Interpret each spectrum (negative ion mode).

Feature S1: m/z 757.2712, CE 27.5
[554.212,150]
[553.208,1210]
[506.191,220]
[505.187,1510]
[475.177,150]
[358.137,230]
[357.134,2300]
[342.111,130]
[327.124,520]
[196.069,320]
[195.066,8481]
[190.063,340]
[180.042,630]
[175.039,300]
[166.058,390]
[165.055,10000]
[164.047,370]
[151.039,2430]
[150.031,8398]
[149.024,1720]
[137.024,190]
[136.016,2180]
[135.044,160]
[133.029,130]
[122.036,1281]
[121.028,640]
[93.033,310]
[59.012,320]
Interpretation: Low-mass fragments fit 150.031 C6H4N3O2-, 122.036 C5H4N3O-.

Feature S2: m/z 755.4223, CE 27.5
[755.423,8140] "C39H63O14- (precursor)"
[463.218,580] "C21H35O11-"
[445.207,260]
[327.217,160]
[309.207,2390] "C18H29O4-"
[291.197,1110] "C18H27O3-"
[253.093,810] "C9H17O8-"
[235.082,430] "C9H15O7-"
[227.128,790] "C12H19O4-"
[211.134,360]
[209.118,420] "C12H17O3-"
[197.118,1820] "C11H17O3-"
[184.141,430]
[183.138,10000] "C11H19O2-"
[171.102,260]
[169.123,200]
[165.128,1290] "C11H17O-"
[163.112,160]
[161.045,260]
[113.023,260]
[111.081,430]
[101.023,580]
[97.028,260]
[89.023,390]
[87.008,160]
[73.028,200]
[71.013,720]
[59.013,870]
Interpretation: Ion formula probably C39H63O14-. Estimated probability 0.66.

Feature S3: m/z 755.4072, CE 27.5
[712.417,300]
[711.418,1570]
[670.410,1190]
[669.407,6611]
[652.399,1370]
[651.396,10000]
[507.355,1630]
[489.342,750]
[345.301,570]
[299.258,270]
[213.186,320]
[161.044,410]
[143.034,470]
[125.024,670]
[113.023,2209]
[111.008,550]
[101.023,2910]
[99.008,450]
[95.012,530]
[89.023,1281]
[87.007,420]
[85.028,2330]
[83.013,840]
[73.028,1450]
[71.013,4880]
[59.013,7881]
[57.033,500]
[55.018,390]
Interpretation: Mass differences fit CO2 to 711.418, C3H2O3 to 669.407.

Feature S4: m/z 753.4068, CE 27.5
[753.407,7739] "C39H61O14- (precursor)"
[735.395,670] "C39H59O13- (loss of H2O)"
[463.218,850] "C21H35O11-"
[309.207,450] "C18H29O4-"
[307.192,1790] "C18H27O4-"
[293.213,420]
[289.181,2030] "C18H25O3-"
[253.093,850] "C9H17O8-"
[249.150,1150] "C15H21O3-"
[235.082,510] "C9H15O7-"
[233.154,970] "C15H21O2-"
[227.129,990] "C12H19O4-"
[225.113,800] "C12H17O4-"
[211.134,550] "C12H19O3-"
[209.118,1920] "C12H17O3-"
[207.101,360]
[184.142,670]
[183.138,10000] "C11H19O2-"
[165.128,1120] "C11H17O-"
[163.111,330]
[113.023,560] "C5H5O3-"
[101.023,590]
[97.065,410]
[89.023,400]
[85.028,350]
[83.049,400]
[71.012,810]
[59.012,1281]
Interpretation: Likely formula C39H62O14 ([M-H]-, ion C39H61O14-). Estimated probability 0.74.

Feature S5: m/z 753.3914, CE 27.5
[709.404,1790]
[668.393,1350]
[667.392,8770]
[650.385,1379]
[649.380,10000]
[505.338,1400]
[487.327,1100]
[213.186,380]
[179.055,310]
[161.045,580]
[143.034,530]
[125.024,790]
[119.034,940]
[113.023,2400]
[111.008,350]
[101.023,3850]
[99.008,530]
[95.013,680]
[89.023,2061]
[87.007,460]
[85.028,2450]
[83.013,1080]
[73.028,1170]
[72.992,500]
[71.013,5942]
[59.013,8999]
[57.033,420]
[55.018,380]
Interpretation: Mass differences fit CO2 to 709.404, C3H2O3 to 667.392.

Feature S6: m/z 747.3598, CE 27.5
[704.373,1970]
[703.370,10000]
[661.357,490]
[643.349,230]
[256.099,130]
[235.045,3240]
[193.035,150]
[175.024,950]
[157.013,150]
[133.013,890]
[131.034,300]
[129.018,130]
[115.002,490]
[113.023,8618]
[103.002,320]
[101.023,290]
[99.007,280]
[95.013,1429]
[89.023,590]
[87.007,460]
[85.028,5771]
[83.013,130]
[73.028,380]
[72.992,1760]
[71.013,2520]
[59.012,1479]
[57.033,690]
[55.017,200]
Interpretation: Ion formula C39H55O14-; adduct and structure open.

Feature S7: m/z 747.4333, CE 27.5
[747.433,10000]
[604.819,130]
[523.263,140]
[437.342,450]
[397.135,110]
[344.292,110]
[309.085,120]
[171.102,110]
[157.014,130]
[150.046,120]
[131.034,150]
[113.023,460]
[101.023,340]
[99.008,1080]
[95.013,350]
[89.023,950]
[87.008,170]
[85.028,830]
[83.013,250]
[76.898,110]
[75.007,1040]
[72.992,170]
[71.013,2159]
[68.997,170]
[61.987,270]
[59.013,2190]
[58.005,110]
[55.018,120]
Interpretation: Ion formula probably C41H63O12-.

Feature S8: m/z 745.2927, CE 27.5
[686.274,1639]
[685.271,10000] "C32H45O16- (loss of C2H4O2)"
[524.222,460]
[523.218,3521] "C26H35O11-"
[505.207,400] "C26H33O10-"
[362.168,320]
[361.166,3870] "C20H25O6-"
[347.149,210]
[346.141,340]
[343.156,270]
[179.071,330]
[165.055,1450] "C9H9O3-"
[147.044,330]
[122.036,410]
[121.028,630]
[119.034,420] "C4H7O4-"
[113.023,790]
[109.028,200]
[101.023,1400]
[89.023,1240]
[87.007,200]
[85.028,750]
[83.013,320]
[73.028,410]
[72.992,190]
[71.013,2120]
[59.013,2629]
[55.018,210]
Interpretation: Likely formula C33H48O16 ([M+HCOO]-, ion C34H49O18-). Estimated probability 0.75.

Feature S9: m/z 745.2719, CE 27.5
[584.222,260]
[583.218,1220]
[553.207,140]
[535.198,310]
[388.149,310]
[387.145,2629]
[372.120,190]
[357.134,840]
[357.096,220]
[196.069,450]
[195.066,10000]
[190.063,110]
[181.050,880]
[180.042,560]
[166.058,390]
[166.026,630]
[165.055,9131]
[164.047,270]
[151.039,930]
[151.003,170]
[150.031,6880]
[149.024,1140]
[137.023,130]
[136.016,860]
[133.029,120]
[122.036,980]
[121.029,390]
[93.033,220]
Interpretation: Low-mass fragments fit 150.031 C6H4N3O2-, 122.036 C5H4N3O-.

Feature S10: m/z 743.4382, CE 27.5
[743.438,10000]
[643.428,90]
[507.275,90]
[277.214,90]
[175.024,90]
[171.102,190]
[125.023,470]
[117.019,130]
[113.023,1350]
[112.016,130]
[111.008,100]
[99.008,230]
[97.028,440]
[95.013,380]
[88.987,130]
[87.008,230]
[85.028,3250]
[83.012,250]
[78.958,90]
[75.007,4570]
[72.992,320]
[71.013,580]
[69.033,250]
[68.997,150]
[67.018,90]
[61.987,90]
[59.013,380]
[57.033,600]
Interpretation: Ranked ion formulas (unconfirmed): C43H59N4O7- (91% of fragment height).

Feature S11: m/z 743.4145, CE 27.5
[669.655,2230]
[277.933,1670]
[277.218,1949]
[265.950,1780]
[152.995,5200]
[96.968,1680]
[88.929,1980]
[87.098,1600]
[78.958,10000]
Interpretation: Ion formula probably C38H64O12P-.

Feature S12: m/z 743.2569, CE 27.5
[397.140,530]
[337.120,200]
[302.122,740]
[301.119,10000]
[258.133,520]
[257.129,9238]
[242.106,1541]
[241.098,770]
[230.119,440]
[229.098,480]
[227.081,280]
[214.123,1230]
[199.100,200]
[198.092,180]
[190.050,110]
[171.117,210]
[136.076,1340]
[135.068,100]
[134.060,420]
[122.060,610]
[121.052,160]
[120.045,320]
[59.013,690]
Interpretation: Ranked ion formulas (unconfirmed): C38H39N4O12- (94% of fragment height).

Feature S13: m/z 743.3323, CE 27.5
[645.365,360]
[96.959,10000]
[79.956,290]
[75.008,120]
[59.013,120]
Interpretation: Ion formula probably C36H55O14S-.

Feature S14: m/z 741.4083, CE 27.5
[741.406,10000] "C38H61O14- (precursor)"
[505.258,570]
[449.202,760] "C20H33O11-"
[431.193,470] "C20H31O10-"
[387.356,260]
[309.207,1210] "C18H29O4-"
[295.226,350]
[291.197,990] "C18H27O3-"
[277.217,490] "C18H29O2-"
[253.093,530] "C9H17O8-"
[235.080,280]
[227.128,290]
[213.114,1300] "C11H17O4-"
[211.133,470] "C12H19O3-"
[209.118,540] "C12H17O3-"
[197.117,1320]
[171.102,550] "C9H15O3-"
[169.123,7598] "C10H17O2-"
[167.125,340]
[151.112,1331]
[113.023,430]
[101.023,590]
[97.065,590]
[96.959,430]
[89.023,410]
[83.049,320]
[71.012,750]
[59.013,2220]
Interpretation: Likely formula C38H62O14 ([M-H]-, ion C38H61O14-). Estimated probability 0.74.

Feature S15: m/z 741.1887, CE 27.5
[741.187,6021] "C32H37O20- (precursor)"
[580.142,110]
[579.136,890] "C26H27O15-"
[463.087,450]
[462.080,2749] "C21H18O12-•"
[301.035,760] "C15H9O7-"
[300.026,1460]
[299.020,10000]
[272.028,270]
[271.025,4910]
[255.030,180]
[243.029,400]
[227.034,260]
[215.035,160]
[199.039,350]
[175.040,110]
[151.003,350]
Interpretation: Likely formula C32H38O20 ([M-H]-, ion C32H37O20-). Class: Flavonoids. Estimated probability 0.99.
Chance of each structure for C32H38O20 [M-H]-: Calabricoside A, CC1OC(OC2C(Oc3c(-c4ccc(O)c(O)c4)oc4cc(OC5OC(CO)C(O)C(O)C5O)cc(O)c4c3=O)OCC(O)C2O)C(O)C(O)C1O, p=0.21 | CC1OC(Oc2c(-c3ccc(O)c(O)c3)oc3cc(OC4OC(CO)C(O)C(O)C4O)cc(O)c3c2=O)C(OC2OCC(O)C(O)C2O)C(O)C1O, p=0.07 | none of these, p=0.72

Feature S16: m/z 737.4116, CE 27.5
[737.412,10000] "C39H61O13- (precursor)"
[477.199,410] "C21H33O12-"
[459.186,260]
[278.220,390]
[277.217,4231] "C18H29O2-"
[253.093,530] "C9H17O8-"
[241.108,680] "C12H17O5-"
[223.097,310]
[209.118,190]
[205.087,260]
[198.121,450]
[197.118,9678] "C11H17O3-"
[183.139,190]
[179.107,770] "C11H15O2-"
[169.122,220]
[161.096,320]
[153.128,180]
[151.112,200]
[125.096,260]
[113.023,300]
[101.023,420]
[89.024,400] "C3H5O3-"
[85.028,180]
[73.028,180]
[71.049,320]
[71.013,580]
[69.033,400]
[59.013,880]
Interpretation: Likely formula C39H62O13 ([M-H]-, ion C39H61O13-). Estimated probability 0.77.

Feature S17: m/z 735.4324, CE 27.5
[529.301,110]
[459.223,900] "C22H35O10-"
[294.215,750]
[293.212,8452] "C18H29O3-"
[277.219,120]
[275.201,670] "C18H27O2-"
[256.131,120]
[253.093,1899] "C9H17O8-"
[239.129,120]
[235.082,480] "C9H15O7-"
[224.137,630]
[223.133,10000] "C13H19O3-"
[205.123,1020] "C13H17O2-"
[195.138,1610] "C12H19O2-"
[179.144,360]
[179.107,160]
[177.128,100]
[167.107,450] "C10H15O2-"
[161.045,190]
[113.023,200]
[101.023,420]
[89.023,360]
[87.008,140]
[85.028,120]
[73.028,100]
[71.013,480]
[69.033,200]
[59.013,650]
Interpretation: Ion formula probably C40H63O12-. Estimated probability 0.51.

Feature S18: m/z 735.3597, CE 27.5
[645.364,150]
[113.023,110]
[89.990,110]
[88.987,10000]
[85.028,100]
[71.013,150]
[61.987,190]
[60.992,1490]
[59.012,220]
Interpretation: Ion formula probably C38H55O14-.

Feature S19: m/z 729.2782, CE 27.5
[685.294,2419]
[654.265,1530]
[653.262,8398] "C36H37N4O8- (loss of C2H4O3)"
[609.272,3049]
[593.240,1429]
[563.227,1240]
[562.220,4509] "C30H32N3O8-"
[549.250,920]
[531.196,1600]
[530.193,3350] "C29H28N3O7-"
[486.207,1390] "C33H28NO3-"
[384.173,920]
[279.115,2949] "C17H15N2O2-"
[277.099,1210] "C17H13N2O2-"
[264.090,1150] "C16H12N2O2-•"
[263.084,930] "C4H15N4O9-"
[145.028,920]
[134.060,4160]
[122.060,3950]
[120.081,2410]
[113.023,1270] "C3H3N3O2-•"
[106.065,920]
[101.023,1440]
[96.959,990]
[87.008,940]
[85.028,1020]
[71.013,2839]
[59.013,10000]
Interpretation: Likely formula C38H42N4O11 ([M-H]-, ion C38H41N4O11-). Class: Tetrapyrroles and derivatives. Estimated probability 0.89.
Chance of each structure for C38H42N4O11 [M-H]-: C=CC1=C(C)C(Cc2[nH]c(C3c4[nH]c(Cc5[nH]c(C=O)c(C)c5CCOC(=O)CC(=O)O)c(C)c4C(=O)C3C(=O)OC)c(CCC(=O)O)c2C)NC1=O (in silico), p=0.09 | COC(=O)C1C(=O)c2c([nH]c(Cc3[nH]c(C=O)c(C)c3CCOC(C)=O)c2C)C1c1[nH]c(CC2NC(=O)C(C=CC(=O)O)=C2C)c(C)c1CCC(=O)O (in silico), p=0.04 | none of these, p=0.87

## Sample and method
Study organism: Sesbania cannabina
MS platform: Q Exactive
Dataset: Reference metabolome of Sesbania cannabina, several tissues, redundant spectra removed
